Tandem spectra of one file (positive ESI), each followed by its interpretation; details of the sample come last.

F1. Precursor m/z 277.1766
87.0442 -- 0.516 <C4H7O2+> / 172.0968 -- 1.000 <C8H14NO3+> / 235.1696 -- 0.321 / 277.1795 -- 0.348
ID: Ion formula probably C12H25N2O5+. A better scan would help confirm this. Eluted at 4.6 min.

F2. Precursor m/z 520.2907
83.0492 -- 0.229 <C5H7O+> / 93.0700 -- 0.041 <C7H9+> / 111.0440 -- 0.191 <C6H7O2+> / 119.0855 -- 0.367 <C9H11+> / 129.0546 -- 0.472 <C6H9O3+> / 133.0648 -- 0.387 <C9H9O+> / 133.1011 -- 0.351 <C10H13+> / 135.0805 -- 0.366 <C9H11O+> / 149.0598 -- 0.343 <C9H9O2+> / 149.0961 -- 0.080 <C10H13O+> / 309.1335 -- 0.046 <C16H21O6+> / 443.2065 -- 1.000 <C25H31O7+>
ID: C28H42NO8+; most likely C28H38O8 as [M+NH4]+. No structure assigned. Eluted at 4.6 min.

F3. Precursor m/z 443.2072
83.0493 -- 0.233 <C5H7O+> / 99.0436 -- 0.051 <C5H7O2+> / 105.0701 -- 0.091 <C8H9+> / 111.0438 -- 0.215 <C6H7O2+> / 119.0856 -- 0.279 <C9H11+> / 129.0548 -- 0.388 <C6H9O3+> / 133.0651 -- 0.417 <C9H9O+> / 133.1008 -- 0.069 <C10H13+> / 135.0805 -- 1.000 <C9H11O+> / 149.0596 -- 0.332 <C9H9O2+> / 163.0753 -- 0.065 <C10H11O2+> / 174.1353 -- 0.056 / 443.2082 -- 0.058 <precursor>
ID: Ion formula probably C25H31O7+. Eluted at 4.6 min.

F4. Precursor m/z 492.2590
75.9156 -- 0.045 / 81.0336 -- 0.158 <C5H5O+> / 83.0493 -- 0.096 <C5H7O+> / 85.0285 -- 0.046 <C4H5O2+> / 100.8512 -- 0.042 / 107.0855 -- 0.046 <C8H11+> / 111.0439 -- 0.266 <C6H7O2+> / 119.0855 -- 0.459 <C9H11+> / 129.0548 -- 0.373 <C6H9O3+> / 133.0650 -- 0.551 <C9H9O+> / 133.1012 -- 0.358 <C10H13+> / 135.0804 -- 0.558 <C9H11O+> / 137.9259 -- 0.050 / 143.0704 -- 0.047 <C7H11O3+> / 147.0656 -- 0.048 <C6H11O4+> / 149.0596 -- 0.238 <C9H9O2+> / 149.0966 -- 0.082 <C10H13O+> / 214.9606 -- 0.045 / 271.2099 -- 0.047 / 309.1322 -- 0.047 <C16H21O6+> / 321.1806 -- 0.042 / 443.2072 -- 1.000 <C25H31O7+>
ID: C26H38NO8+; most likely C26H34O8 as [M+NH4]+. No structure assigned. Eluted at 4.7 min.

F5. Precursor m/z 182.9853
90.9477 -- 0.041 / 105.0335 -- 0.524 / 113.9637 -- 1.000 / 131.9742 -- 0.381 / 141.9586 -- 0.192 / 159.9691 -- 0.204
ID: Likely inorganic or metal-containing ion. Eluted at 4.7 min.

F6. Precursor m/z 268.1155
79.0157 -- 0.047 <C3H4NaO+> / 87.0441 -- 0.536 <C4H7O2+> / 101.0598 -- 0.648 <C5H9O2+> / 172.0970 -- 0.862 <C8H14NO3+> / 186.1123 -- 1.000 <C9H16NO3+> / 208.0954 -- 0.050 <C9H15NNaO3+> / 268.1150 -- 0.256 <precursor>
ID: Ion formula probably C11H19NNaO5+. Another ion of the same compound would help confirm this. Eluted at 4.7 min.

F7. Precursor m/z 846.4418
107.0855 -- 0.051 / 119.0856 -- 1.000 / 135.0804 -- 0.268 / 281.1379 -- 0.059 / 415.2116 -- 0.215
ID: By mass alone: 119.0856 C9H11+, 107.0855 C8H11+. No confident formula. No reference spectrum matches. Eluted at 4.8 min.

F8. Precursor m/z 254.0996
87.0441 -- 0.578 <C4H7O2+> / 101.0597 -- 0.106 <C5H9O2+> / 172.0967 -- 1.000 <C8H14NO3+> / 186.1125 -- 0.127 <C9H16NO3+> / 194.0792 -- 0.054 <C8H13NNaO3+> / 254.0995 -- 0.128 <precursor>
ID: Tentatively 2-[acetyl(2-acetyloxyethyl)amino]ethyl acetate, CC(=O)OCCN(CCOC(C)=O)C(C)=O (C10H17NO5, [M+Na]+). Likely class: Carboxylic acids and derivatives. Eluted at 4.9 min.
Candidates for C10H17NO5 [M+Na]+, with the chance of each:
- 2-[acetyl(2-acetyloxyethyl)amino]ethyl acetate, CC(=O)OCCN(CCOC(C)=O)C(C)=O: 0.65
- none of these: 0.35

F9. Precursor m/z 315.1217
105.0334 -- 0.179 <C7H5O+ benzoyl> / 149.0596 -- 1.000 <C9H9O2+> / 155.1067 -- 0.060 / 182.1175 -- 0.165 / 200.1268 -- 0.047
ID: [M+H]+ of C18H18O5, probably Diethylene glycol dibenzoate, O=C(OCCOCCOC(=O)c1ccccc1)c1ccccc1. Eluted at 5.0 min.
Candidates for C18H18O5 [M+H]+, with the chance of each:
- Diethylene glycol dibenzoate, O=C(OCCOCCOC(=O)c1ccccc1)c1ccccc1: 0.84
- none of these: 0.16

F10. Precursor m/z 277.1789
87.0441 -- 0.185 <C4H7O2+> / 147.0441 -- 0.725 <C9H7O2+ coumaroyl acylium> / 165.0547 -- 1.000 <C9H9O3+> / 172.0968 -- 0.345 / 203.1063 -- 0.195 <C13H15O2+> / 221.1173 -- 0.495 <C13H17O3+> / 259.1700 -- 0.055 <C17H23O2+> / 277.1790 -- 0.054 <precursor>
ID: [M+H]+ of C17H24O3, probably 3,5-Di-tert-butyl-4-hydroxycinnamic acid, (E)-, CC(C)(C)c1cc(C=CC(=O)O)cc(C(C)(C)C)c1O. Likely class: Cinnamic acids and derivatives. Eluted at 5.1 min.
Candidates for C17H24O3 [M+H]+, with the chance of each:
- 3,5-Di-tert-butyl-4-hydroxycinnamic acid, (E)-, CC(C)(C)c1cc(C=CC(=O)O)cc(C(C)(C)C)c1O: 0.71
- none of these: 0.29

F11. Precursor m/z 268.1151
87.0441 -- 0.488 <C4H7O2+> / 101.0597 -- 0.590 <C5H9O2+> / 172.0967 -- 0.773 <C8H14NO3+> / 186.1125 -- 1.000 <C9H16NO3+> / 208.0955 -- 0.055 <C9H15NNaO3+> / 268.1147 -- 0.257 <precursor>
ID: Ion formula probably C11H19NNaO5+. Another ion of the same compound would help confirm this. Eluted at 5.1 min.

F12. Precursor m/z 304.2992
91.0542 -- 0.396 <C7H7+> / 212.2373 -- 0.220 <C14H30N+> / 304.2991 -- 1.000 <precursor>
ID: Benzododecinium, CCCCCCCCCCCC[N+](C)(C)Cc1ccccc1 or a close isomer (C21H38N, [M]+). Likely class: Benzene and substituted derivatives. Eluted at 5.1 min.
Candidates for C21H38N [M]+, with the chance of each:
- Benzododecinium, CCCCCCCCCCCC[N+](C)(C)Cc1ccccc1: 0.97
- none of these: 0.03

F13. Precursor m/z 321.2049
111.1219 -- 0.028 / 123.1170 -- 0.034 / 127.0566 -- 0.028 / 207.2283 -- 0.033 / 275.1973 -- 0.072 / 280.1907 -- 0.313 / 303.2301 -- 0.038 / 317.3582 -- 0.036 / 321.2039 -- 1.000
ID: Ion formula probably C19H29O4+. A better scan would help confirm this. Eluted at 5.2 min.

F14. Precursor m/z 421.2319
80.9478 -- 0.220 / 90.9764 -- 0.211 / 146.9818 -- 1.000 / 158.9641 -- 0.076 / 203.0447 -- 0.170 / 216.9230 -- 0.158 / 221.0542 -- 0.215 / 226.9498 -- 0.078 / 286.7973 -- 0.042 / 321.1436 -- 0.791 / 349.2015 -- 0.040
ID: No confident formula. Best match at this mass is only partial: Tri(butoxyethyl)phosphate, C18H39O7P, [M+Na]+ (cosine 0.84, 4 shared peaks). Eluted at 5.3 min.

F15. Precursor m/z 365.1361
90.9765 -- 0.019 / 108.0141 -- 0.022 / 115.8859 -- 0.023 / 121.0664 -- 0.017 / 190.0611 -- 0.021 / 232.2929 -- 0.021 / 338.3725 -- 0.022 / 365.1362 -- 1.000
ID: Ion formula probably C20H22NaO5+. Another ion of the same compound would help confirm this. Eluted at 5.3 min.

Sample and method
Instrument: Q-Exactive
Study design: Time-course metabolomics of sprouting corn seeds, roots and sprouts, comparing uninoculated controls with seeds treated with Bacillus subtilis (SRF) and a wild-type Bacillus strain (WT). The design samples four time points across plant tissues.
Sample: run type: blank
Data set: Corn Time Laps II
